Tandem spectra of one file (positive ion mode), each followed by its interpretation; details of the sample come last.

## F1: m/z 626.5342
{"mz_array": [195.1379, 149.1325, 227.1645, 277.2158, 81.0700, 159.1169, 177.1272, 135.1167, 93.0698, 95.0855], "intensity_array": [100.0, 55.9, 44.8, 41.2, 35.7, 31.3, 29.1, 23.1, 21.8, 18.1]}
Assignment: C37H72NO6+; most likely C37H68O6 as [M+NH4]+. No structure assigned. (p = 0.78). Retention 6.7 min.

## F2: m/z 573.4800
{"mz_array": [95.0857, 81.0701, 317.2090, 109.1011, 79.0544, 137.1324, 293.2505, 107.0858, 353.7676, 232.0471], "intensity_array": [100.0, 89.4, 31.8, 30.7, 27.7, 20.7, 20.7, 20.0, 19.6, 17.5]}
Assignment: Fragments with one fitting formula: 137.1324 C10H17+, 109.1011 C8H13+, 95.0857 C7H11+, 81.0701 C6H9+, 79.0544 C6H7+. Retention 6.7 min.

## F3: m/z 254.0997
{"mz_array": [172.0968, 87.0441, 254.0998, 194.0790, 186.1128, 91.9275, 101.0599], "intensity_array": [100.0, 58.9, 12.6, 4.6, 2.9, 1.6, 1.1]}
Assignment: Tentatively 2-[acetyl(2-acetyloxyethyl)amino]ethyl acetate, CC(=O)OCCN(CCOC(C)=O)C(C)=O (C10H17NO5, [M+Na]+). Likely class: Carboxylic acids and derivatives. (p = 0.65). Retention 6.7 min.
Structure candidates for C10H17NO5 [M+Na]+, most likely first: 65% 2-[acetyl(2-acetyloxyethyl)amino]ethyl acetate, CC(=O)OCCN(CCOC(C)=O)C(C)=O | 35% something else

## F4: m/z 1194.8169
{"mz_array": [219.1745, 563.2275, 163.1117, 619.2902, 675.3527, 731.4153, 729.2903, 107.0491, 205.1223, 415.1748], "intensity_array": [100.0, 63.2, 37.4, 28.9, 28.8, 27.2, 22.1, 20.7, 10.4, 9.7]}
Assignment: [M+NH4]+ of C73H108O12, probably Antioxidant 1010, CC(C)(C)c1cc(CCC(=O)OCC(COC(=O)CCc2cc(C(C)(C)C)c(O)c(C(C)(C)C)c2)(COC(=O)CCc2cc(C(C)(C)C)c(O)c(C(C)(C)C)c2)COC(=O)CCc2cc(C(C)(C)C)c(O)c(C(C)(C)C)c2)cc(C(C)(C)C)c1O. (p = 0.85). Retention 6.7 min.
Structure candidates for C73H108O12 [M+NH4]+, most likely first: 85% Antioxidant 1010, CC(C)(C)c1cc(CCC(=O)OCC(COC(=O)CCc2cc(C(C)(C)C)c(O)c(C(C)(C)C)c2)(COC(=O)CCc2cc(C(C)(C)C)c(O)c(C(C)(C)C)c2)COC(=O)CCc2cc(C(C)(C)C)c(O)c(C(C)(C)C)c2)cc(C(C)(C)C)c1O | 15% something else

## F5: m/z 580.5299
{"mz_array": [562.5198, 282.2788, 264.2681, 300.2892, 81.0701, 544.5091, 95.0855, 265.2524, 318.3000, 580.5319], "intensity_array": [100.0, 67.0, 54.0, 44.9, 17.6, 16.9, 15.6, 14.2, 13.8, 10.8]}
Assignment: Precursor loses H2O to 562.5198, 2 H2O to 544.5091. Tentatively the lipid Cer 36:2;O3 (C36H69NO4, [M+H]+). (p = 0.65). Retention 6.7 min.

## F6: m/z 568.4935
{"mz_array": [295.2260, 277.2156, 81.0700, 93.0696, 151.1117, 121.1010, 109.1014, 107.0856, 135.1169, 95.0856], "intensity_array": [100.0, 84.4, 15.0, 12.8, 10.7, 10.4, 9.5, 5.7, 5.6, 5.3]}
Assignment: Peaks explained: 295.2260 C18H31O3+, 277.2156 C18H29O2+. C34H66NO5+; most likely C34H62O5 as [M+NH4]+. No structure assigned. (p = 0.80). Retention 6.8 min.

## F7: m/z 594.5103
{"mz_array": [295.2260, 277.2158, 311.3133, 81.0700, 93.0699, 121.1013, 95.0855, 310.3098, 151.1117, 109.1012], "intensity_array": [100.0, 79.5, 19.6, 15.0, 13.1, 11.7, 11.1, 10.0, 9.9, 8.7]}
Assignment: C36H68NO5+; most likely C36H64O5 as [M+NH4]+. No structure assigned. This scan alone may not settle the call. (p = 0.81). Retention 6.8 min.

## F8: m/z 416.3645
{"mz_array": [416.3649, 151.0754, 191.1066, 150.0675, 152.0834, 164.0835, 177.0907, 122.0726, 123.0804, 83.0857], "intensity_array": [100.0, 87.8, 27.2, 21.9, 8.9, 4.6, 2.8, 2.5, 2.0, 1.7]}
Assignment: Ranked ion formulas (unconfirmed): C24H51NO2P+ 0.15. Retention 6.8 min.

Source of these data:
Organism: Zea mays
Mass spectrometer: Q-Exactive
Preparation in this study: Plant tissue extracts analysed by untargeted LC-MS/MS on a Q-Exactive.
Time: time point T3
Treatment: uninoculated control
Material: seed
Study: Corn Time Laps II
MassIVE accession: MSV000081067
